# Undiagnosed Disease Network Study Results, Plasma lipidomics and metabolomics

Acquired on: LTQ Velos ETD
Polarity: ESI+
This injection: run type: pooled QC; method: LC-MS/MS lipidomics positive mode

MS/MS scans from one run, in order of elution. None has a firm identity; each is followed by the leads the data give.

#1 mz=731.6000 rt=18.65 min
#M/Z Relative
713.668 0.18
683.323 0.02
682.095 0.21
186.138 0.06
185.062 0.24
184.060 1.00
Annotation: Tentative composition C41H84N2O6P+. This scan alone may not settle the call.

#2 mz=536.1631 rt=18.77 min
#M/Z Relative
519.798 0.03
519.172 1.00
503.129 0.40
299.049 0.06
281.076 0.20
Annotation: Reads as siloxane background ion. This scan alone may not settle the call.

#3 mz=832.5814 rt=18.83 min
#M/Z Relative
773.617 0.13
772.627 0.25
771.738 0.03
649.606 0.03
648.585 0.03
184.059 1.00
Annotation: Tentative composition C48H83NO8P+. This scan alone may not settle the call.

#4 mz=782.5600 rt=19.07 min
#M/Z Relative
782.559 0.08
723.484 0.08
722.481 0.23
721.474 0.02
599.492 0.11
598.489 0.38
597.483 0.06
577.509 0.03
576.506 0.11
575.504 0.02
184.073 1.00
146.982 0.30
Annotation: Tentative composition C42H82NNaO8P+. Class: Glycerophospholipids.
Peaks: 782.559: C42H82NNaO8P+ (precursor); 146.982: C2H5NaO4P+

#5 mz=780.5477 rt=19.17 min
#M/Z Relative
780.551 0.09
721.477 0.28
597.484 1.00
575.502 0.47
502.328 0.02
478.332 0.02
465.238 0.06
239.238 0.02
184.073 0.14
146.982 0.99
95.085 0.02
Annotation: Likely formula C42H80NO8P ([M+Na]+, ion C42H80NNaO8P+).
Peaks: 780.551: C42H80NNaO8P+ (precursor); 721.477: C39H71NaO8P+ loss of C3H9N; 465.238: C23H39NaO6P+; 146.982: C2H5NaO4P+

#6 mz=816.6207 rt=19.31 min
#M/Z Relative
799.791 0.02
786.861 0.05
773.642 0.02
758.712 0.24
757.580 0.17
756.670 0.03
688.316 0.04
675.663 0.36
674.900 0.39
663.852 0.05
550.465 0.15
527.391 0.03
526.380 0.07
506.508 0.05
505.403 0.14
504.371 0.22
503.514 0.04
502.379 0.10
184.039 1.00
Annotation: Tentative composition C44H87N3O8P+. Another ion of the same compound would help confirm this.
Peaks: 184.039: C11H6NO2+

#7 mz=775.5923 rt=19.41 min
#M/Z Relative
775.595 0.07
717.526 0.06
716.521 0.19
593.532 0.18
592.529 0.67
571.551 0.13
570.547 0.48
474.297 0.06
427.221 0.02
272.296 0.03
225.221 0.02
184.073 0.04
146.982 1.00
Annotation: Tentative composition C42H84N2O8P+. Class: Glycerophospholipids. This scan alone may not settle the call.
Peaks: 775.595: C42H84N2O8P+ (precursor); 716.521: C39H75NO8P+ loss of C3H9N; 592.529: C37H70NO4+ loss of C5H14NO4P; 474.297: C24H45NO6P+; 184.073: C5H15NO4P+

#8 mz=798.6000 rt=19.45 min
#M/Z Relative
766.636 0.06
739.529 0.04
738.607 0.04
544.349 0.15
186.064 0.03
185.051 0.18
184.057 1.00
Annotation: Tentative composition C45H85NO8P+. This scan alone may not settle the call.

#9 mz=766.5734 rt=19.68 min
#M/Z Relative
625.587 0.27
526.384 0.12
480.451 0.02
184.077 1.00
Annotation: Tentative composition C44H81NO7P+. This scan alone may not settle the call.

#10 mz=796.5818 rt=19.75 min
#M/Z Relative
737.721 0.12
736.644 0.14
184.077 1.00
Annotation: The ion is C45H83NO8P+. This scan alone may not settle the call.

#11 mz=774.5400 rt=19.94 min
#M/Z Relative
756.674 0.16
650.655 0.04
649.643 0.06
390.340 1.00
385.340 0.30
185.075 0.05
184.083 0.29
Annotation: Tentative composition C45H77NO7P+. This scan alone may not settle the call.

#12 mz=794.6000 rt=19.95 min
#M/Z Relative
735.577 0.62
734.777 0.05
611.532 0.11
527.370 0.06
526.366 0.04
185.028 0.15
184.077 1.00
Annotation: Tentative composition C46H85NO7P+. This scan alone may not settle the call.

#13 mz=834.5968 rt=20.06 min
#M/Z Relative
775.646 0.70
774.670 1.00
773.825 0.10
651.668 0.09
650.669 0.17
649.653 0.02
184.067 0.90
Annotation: The ion is C48H85NO8P+. This scan alone may not settle the call. Some main peaks are unassigned, so the spectrum may be mixed.

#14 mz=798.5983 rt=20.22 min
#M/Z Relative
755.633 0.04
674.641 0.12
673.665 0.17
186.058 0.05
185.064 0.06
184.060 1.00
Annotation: Tentative composition C45H85NO8P+.
Peaks: 674.641: C44H84NO3+ loss of CHO5P; 184.060: C8H10NO4+

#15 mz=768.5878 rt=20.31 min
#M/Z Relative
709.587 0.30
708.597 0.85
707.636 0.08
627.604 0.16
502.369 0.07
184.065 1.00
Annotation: Tentative composition C44H83NO7P+.

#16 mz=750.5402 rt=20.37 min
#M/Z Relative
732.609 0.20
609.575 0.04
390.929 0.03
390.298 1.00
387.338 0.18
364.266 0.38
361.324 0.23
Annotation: Probably PE 38:4, C43H78NO8P, as [M+H-H2O]+. This scan alone may not settle the call.
Peaks: 390.298: C24H40NO3+

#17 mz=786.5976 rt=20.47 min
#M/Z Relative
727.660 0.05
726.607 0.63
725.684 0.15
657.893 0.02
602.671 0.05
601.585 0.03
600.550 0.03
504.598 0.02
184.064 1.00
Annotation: Tentative composition C44H85NO8P+. Class: Glycerophospholipids.

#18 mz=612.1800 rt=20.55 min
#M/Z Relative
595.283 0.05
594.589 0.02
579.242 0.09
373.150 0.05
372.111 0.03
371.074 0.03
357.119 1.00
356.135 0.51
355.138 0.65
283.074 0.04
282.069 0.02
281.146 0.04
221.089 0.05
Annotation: Reads as siloxane background ion. This scan alone may not settle the call.

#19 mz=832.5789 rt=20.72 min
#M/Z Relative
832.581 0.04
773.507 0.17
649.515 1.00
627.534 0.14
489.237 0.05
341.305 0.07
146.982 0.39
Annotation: A weak lead: PC 38:4, C46H84NO8P, [M+Na]+.
Peaks: 832.581: C46H84NNaO8P+ (precursor); 773.507: C43H75NaO8P+ loss of C3H9N; 489.237: C25H39NaO6P+; 341.305: C21H41O3+; 146.982: C2H5NaO4P+

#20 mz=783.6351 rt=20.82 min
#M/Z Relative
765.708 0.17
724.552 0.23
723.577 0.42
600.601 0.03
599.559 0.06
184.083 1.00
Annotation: Tentative composition C45H88N2O6P+. This scan alone may not settle the call.

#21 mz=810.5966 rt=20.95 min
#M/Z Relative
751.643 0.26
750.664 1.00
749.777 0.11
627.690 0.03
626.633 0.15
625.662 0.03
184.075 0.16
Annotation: The ion is C46H85NO8P+. Some main peaks are unassigned, so the spectrum may be mixed.

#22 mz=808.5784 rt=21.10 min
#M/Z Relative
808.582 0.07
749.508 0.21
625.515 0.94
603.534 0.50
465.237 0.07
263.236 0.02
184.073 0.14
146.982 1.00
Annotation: Likely formula C44H84NO8P ([M+Na]+, ion C44H84NNaO8P+). Class: Glycerophospholipids.
Peaks: 808.582: C44H84NNaO8P+ (precursor); 749.508: C41H75NaO8P+ loss of C3H9N; 465.237: C23H39NaO6P+; 146.982: C2H5NaO4P+
